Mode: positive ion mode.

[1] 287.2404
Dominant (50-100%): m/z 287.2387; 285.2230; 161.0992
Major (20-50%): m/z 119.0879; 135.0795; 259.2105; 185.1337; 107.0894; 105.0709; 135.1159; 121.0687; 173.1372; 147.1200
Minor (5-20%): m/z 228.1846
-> Neutral losses: C2H4 to 259.2105. Tentative formulas, best first: C17H35OS+ 0.15. Retention 827 s.

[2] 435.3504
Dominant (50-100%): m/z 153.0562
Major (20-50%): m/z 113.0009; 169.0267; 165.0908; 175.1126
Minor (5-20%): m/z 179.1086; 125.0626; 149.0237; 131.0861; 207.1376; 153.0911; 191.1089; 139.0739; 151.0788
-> Unassigned. Retention 824 s.

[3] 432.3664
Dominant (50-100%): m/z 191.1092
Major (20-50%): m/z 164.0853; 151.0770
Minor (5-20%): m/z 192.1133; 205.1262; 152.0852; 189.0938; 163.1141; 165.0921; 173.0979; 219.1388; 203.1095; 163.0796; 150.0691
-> Tentative formulas, best first: C24H50NO5+ 0.28. Retention 814 s.

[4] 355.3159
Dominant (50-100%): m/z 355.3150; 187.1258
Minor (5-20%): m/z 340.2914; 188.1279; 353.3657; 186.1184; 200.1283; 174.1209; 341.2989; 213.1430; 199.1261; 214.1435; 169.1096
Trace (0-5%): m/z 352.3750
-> Ion formula probably C24H39N2+. This scan alone may not settle the call. Estimated probability 0.72. Retention 859 s.
Peak assignments: 355.3150 precursor; 341.2989 C23H37N2+; 199.1261 C13H15N2+; 187.1258 C12H15N2+

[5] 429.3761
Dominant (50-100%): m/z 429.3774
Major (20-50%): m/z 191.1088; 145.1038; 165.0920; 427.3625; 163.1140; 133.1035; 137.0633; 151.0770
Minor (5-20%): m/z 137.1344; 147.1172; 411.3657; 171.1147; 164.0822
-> Neutral losses: H2O to 411.3657. Fragments with one fitting formula: 137.1344 C10H17+. Retention 824 s.

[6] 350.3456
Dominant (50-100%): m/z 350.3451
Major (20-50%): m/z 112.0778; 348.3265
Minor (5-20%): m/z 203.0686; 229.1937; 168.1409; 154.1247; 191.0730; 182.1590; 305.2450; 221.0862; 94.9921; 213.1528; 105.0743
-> Ion formula probably C23H44NO+. This scan alone may not settle the call. Retention 819 s.

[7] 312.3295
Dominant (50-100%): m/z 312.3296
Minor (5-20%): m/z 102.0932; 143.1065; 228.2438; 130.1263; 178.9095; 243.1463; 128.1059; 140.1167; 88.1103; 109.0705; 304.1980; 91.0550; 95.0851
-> Ion formula probably C20H42NO+. This scan alone may not settle the call. Retention 819 s.

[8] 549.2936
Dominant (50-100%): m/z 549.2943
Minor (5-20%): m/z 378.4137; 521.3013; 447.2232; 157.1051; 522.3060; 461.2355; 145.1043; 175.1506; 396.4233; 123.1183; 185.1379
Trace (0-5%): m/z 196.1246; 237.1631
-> Neutral losses: CO to 521.3013. Fragments with one fitting formula: 123.1183 C9H15+. Retention 815 s.

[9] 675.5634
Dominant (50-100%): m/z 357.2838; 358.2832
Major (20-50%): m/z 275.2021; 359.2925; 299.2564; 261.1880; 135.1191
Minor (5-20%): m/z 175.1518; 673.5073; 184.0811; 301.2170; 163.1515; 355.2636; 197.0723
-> Ion C42H75O6+, likely [M+H]+ of C42H74O6; structure open. This scan alone may not settle the call. Estimated probability 0.76. Retention 844 s.
Peak assignments: 359.2925 C24H39O2+; 357.2838 C24H37O2+; 355.2636 C24H35O2+; 301.2170 C20H29O2+; 299.2564 C18H35O3+; 275.2021 C18H27O2+; 261.1880 C17H25O2+; 135.1191 C10H15+
Structure candidates for C42H74O6 [M+H]+, most likely first: CCCCCCC(O)CCCCCCCCCCC(=O)OC1CCC2(C)C(CCC3C2CC(O)C2(C)C(C(C)CCC(=O)O)CCC32)C1 (in silico) 0.06; CCCCCCC(O)CCCCCCCCCCC(=O)OC1CCC2(C)C(C1)CC(O)C1C2CCC2(C)C(C(C)CCC(=O)O)CCC12 (in silico) 0.04; not listed 0.90

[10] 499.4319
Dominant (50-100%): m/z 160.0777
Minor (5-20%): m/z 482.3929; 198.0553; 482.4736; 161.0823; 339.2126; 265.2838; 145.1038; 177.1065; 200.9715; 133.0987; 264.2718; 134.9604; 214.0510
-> [M+H]+ of C32H54N2O2; a weak lead is N-behenoyl-5-hydroxytryptamide, CCCCCCCCCCCCCCCCCCCCCC(=O)NCCc1c[nH]c2ccc(O)cc12 or something close to it. This scan alone may not settle the call. Estimated probability 0.67. Retention 828 s.
Peak assignments: 264.2718 C18H34N+; 160.0777 C10H10NO+; 133.0987 C5H13N2O2+
Structure candidates for C32H54N2O2 [M+H]+, most likely first: N-behenoyl-5-hydroxytryptamide, CCCCCCCCCCCCCCCCCCCCCC(=O)NCCc1c[nH]c2ccc(O)cc12 0.32; not listed 0.68

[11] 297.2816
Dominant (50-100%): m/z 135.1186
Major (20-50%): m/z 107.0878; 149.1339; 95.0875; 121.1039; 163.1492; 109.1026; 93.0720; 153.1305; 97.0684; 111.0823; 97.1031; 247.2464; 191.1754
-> Probably FA 18:1 methyl ester, C19H36O2, as [M+H]+. Estimated probability 0.70. Retention 820 s.
Peak assignments: 163.1492 C12H19+; 149.1339 C11H17+; 135.1186 C10H15+; 111.0823 C7H11O+; 109.1026 C8H13+; 107.0878 C8H11+; 97.1031 C7H13+; 95.0875 C7H11+; 93.0720 C7H9+

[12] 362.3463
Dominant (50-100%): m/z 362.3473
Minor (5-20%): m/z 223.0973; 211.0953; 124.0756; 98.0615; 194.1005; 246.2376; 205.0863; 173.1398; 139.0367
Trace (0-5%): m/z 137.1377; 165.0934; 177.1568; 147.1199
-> Ion formula probably C24H44NO+. This scan alone may not settle the call. Retention 846 s.

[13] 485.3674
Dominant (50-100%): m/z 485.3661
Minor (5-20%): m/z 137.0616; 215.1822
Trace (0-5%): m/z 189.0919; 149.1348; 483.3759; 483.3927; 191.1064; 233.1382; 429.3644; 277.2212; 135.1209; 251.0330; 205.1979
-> Fragments with one fitting formula: 149.1348 C11H17+. Retention 817 s.

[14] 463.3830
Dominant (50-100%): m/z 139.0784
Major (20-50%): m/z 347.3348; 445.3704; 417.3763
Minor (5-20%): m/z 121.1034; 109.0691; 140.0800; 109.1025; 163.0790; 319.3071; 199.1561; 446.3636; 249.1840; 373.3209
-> Neutral losses: H2O to 445.3704, CH2O2 to 417.3763. Fragments with one fitting formula: 121.1034 C9H13+, 109.1025 C8H13+. Retention 819 s.

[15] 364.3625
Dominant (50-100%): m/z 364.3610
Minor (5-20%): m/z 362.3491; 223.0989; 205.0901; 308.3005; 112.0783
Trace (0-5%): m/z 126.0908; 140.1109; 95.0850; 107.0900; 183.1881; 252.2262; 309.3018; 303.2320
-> Neutral losses: C4H8 to 308.3005. Retention 830 s.

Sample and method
Sample origin: Homo sapiens
MS platform: maXis
Study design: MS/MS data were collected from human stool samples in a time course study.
Method: maXis instrument, MS/MS
Material: stool
Dataset: Human Stool Study from Human Stool
